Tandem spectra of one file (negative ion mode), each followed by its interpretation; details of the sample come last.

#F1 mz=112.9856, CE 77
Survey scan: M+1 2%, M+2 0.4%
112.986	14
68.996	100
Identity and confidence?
Likely Trifluoroacetic acid, O=C(O)C(F)(F)F (C2HF3O2, [M-H]-). Class: Carboxylic acids and derivatives. (p = 0.82). It comes off at 7.0 min.
Assigned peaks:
112.986 C2F3O2- precursor
68.996 CF3- (loss of CO2)
Candidates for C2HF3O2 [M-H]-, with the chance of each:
Trifluoroacetic acid, O=C(O)C(F)(F)F: 0.82
other: 0.18

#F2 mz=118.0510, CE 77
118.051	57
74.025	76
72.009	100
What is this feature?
Likely threonine, CC(O)C(N)C(=O)O (C4H9NO3, [M-H]-). (p = 0.85). It comes off at 7.1 min.
Assigned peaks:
118.051 C4H8NO3- precursor
74.025 C2H4NO2- glycinate
72.009 C2H2NO2- (loss of C2H6O)
Candidates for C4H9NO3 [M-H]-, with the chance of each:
threonine, CC(O)C(N)C(=O)O: 0.85
2,3-dihydroxybutanamide, CC(O)C(O)C(N)=O: 0.06
other: 0.09

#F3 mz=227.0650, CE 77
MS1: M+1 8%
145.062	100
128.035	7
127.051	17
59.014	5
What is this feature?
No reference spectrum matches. No formula scored well. Small ions: 145.062 C5H9N2O3-, 128.035 C5H6NO3-, 127.051 C5H7N2O2-. It comes off at 7.0 min.

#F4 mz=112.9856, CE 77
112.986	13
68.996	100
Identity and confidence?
Likely Trifluoroacetic acid, O=C(O)C(F)(F)F (C2HF3O2, [M-H]-). Class: Carboxylic acids and derivatives. (p = 0.82). It comes off at 7.1 min.
Assigned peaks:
112.986 C2F3O2- precursor
68.996 CF3- (loss of CO2)
Candidates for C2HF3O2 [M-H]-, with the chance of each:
Trifluoroacetic acid, O=C(O)C(F)(F)F: 0.82
other: 0.18

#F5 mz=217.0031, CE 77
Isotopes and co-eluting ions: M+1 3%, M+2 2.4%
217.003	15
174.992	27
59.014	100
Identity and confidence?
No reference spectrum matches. Formula candidates: C4H11O6P2- (55% of fragment height). Neutral losses: C2H2O to 174.992. Small ions: 59.014 C2H3O2-. It comes off at 7.0 min.

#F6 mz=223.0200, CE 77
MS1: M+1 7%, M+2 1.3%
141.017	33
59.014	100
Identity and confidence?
Probably not a sample metabolite as such: salt cluster ion, C6H9O6Na2-. (p = 0.97). It comes off at 7.0 min.

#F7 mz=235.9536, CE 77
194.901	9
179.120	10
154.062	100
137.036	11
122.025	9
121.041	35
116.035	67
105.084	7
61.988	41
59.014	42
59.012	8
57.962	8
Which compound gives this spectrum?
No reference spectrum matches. No formula scored well. It comes off at 7.1 min.

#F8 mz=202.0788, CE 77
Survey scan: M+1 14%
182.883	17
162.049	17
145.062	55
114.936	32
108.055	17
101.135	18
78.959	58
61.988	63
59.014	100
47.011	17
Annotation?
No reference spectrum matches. No formula scored well. It comes off at 7.1 min.

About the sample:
Organism: Mus musculus
Instrument: Thermo orbitrap exploris 240
Preparation in this study: Cells extracted with cold methanol containing D8-Phe, chloroform/water partition, 10-kDa filtration of aqueous phase; HILIC (BEH Amide) Vanquish coupled to Orbitrap Exploris 240, negative mode.
Treatment: unlabeled BCAA
Material: differentiated brown adipocytes
Genotype: control (empty vector)
This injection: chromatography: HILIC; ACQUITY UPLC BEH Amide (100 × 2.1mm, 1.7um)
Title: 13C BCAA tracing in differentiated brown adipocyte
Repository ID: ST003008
